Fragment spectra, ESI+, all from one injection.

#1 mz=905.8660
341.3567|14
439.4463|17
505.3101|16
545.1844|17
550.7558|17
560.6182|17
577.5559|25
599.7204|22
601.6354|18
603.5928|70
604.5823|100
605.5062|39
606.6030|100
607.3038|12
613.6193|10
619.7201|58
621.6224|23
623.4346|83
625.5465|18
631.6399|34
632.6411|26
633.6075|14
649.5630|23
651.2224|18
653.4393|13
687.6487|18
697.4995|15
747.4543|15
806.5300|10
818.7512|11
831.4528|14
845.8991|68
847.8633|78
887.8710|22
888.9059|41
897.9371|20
Best ion formula, uncertain: C57H113N2O5+. This ion alone may not settle the call. Elutes at 29.5 min.

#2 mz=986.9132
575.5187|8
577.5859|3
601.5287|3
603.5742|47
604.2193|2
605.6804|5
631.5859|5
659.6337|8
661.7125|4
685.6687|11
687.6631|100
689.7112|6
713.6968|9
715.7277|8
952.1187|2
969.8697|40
Best ion formula, uncertain: C63H120NO6+. A better scan would help confirm this. Elutes at 29.6 min.

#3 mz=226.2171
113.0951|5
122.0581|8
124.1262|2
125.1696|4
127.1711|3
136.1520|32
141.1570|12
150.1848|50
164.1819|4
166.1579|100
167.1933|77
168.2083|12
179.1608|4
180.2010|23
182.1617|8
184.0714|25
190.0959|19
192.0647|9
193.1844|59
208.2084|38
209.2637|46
Best ion formula, uncertain: C14H28NO+. A better scan would help confirm this. Some main peaks are unassigned, so the spectrum may be mixed. Elutes at 29.6 min.

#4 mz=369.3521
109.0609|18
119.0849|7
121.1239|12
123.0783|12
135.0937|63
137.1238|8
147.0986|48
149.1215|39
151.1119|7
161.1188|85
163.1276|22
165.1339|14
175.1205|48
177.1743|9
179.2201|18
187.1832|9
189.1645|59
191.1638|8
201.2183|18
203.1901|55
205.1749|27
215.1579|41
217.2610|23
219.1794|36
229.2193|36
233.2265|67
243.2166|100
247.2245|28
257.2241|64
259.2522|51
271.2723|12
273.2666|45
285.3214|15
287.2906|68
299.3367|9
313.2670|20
Ion formula C27H45+; adduct and structure open. A better scan would help confirm this. Some main peaks are unassigned, so the spectrum may be mixed. Elutes at 29.7 min.

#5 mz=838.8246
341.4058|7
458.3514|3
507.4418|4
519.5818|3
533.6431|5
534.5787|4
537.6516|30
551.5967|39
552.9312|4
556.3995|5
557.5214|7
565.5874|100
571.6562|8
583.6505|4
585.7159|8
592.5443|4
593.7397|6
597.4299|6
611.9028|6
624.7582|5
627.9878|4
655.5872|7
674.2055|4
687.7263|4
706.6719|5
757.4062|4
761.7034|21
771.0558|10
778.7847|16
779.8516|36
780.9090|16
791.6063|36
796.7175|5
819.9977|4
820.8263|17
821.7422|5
Best ion formula, uncertain: C53H108NO5+. A better scan would help confirm this. Elutes at 29.5 min.

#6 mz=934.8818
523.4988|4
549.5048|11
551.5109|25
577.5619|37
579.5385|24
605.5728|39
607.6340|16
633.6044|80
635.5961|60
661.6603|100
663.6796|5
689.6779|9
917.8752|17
Ion formula C59H116NO6+; adduct and structure open. Elutes at 29.6 min.

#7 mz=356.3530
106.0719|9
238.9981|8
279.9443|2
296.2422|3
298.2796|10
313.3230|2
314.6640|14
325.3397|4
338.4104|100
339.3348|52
Best ion formula, uncertain: C22H46NO2+. Some main peaks are unassigned, so the spectrum may be mixed. Elutes at 29.4 min.

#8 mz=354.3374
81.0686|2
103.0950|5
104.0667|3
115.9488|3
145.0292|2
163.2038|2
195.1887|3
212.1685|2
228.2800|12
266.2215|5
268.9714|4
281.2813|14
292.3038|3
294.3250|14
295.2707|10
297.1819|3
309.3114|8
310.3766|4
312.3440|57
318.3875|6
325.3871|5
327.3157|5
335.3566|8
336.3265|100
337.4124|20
C22H44NO2+; most likely C22H43NO2 as [M+H]+. No structure assigned. Elutes at 29.4 min.

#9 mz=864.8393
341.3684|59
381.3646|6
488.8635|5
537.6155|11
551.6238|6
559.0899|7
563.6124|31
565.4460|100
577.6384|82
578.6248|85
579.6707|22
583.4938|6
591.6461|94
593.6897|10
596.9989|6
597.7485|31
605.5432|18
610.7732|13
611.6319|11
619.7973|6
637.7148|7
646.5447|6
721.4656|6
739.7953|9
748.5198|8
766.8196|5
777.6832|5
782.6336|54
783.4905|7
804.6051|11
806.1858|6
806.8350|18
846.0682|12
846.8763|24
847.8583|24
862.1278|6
Best ion formula, uncertain: C55H110NO5+. Elutes at 29.4 min.

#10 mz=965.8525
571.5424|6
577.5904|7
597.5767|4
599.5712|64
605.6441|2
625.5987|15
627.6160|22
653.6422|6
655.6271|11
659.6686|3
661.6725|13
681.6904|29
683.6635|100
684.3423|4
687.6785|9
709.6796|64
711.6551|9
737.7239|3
Best ion formula, uncertain: C61H114NaO6+. A better scan would help confirm this. Elutes at 29.5 min.

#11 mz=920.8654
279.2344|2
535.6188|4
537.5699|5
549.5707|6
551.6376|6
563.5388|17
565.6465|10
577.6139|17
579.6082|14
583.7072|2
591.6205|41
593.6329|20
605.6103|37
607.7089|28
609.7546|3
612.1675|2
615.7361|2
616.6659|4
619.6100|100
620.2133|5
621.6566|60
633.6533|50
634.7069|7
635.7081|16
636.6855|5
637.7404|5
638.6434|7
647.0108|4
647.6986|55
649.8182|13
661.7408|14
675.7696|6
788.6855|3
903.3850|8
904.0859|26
Ion formula C58H114NO6+; adduct and structure open. Elutes at 29.4 min.

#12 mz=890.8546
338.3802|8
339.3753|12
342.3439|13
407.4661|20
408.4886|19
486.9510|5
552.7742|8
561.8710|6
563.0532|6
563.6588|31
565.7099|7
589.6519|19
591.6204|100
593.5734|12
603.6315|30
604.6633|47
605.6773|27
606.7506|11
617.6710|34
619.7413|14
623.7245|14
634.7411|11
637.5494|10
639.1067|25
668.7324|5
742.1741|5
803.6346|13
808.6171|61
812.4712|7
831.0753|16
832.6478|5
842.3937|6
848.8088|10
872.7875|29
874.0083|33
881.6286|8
Best ion formula, uncertain: C57H112NO5+. A better scan would help confirm this. Elutes at 29.5 min.

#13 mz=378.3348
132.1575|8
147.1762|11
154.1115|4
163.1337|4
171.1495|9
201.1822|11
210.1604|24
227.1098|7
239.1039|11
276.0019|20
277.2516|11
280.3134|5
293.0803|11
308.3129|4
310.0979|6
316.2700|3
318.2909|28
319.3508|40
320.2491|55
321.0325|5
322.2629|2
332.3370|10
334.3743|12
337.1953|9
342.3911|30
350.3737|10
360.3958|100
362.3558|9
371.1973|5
Ion formula C22H45NNaO2+; adduct and structure open. This ion alone may not settle the call. Some main peaks are unassigned, so the spectrum may be mixed. Elutes at 29.4 min.

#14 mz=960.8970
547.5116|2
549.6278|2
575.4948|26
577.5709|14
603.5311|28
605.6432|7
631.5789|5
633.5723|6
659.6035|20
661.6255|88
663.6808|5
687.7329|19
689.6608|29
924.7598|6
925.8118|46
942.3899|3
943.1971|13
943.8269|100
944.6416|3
Ion formula C61H118NO6+; adduct and structure open. Elutes at 29.6 min.

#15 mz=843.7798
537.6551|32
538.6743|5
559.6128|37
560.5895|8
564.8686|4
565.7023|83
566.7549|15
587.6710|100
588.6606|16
Best ion formula, uncertain: C53H104NaO5+. This ion alone may not settle the call. Elutes at 29.5 min.

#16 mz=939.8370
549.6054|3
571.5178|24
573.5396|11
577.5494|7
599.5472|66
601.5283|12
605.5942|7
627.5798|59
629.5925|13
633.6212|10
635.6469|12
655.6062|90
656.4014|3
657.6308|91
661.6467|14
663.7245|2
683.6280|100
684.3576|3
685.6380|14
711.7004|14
Best ion formula, uncertain: C59H112NaO6+. A better scan would help confirm this. Elutes at 29.6 min.

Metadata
Sample origin: Homo sapiens
Mass spectrometer: LTQ Orbitrap Velos
Treatment: viral protein orf6 plasmid
Material: cells
Strain: HEK293T
Time: 48 h
Dataset: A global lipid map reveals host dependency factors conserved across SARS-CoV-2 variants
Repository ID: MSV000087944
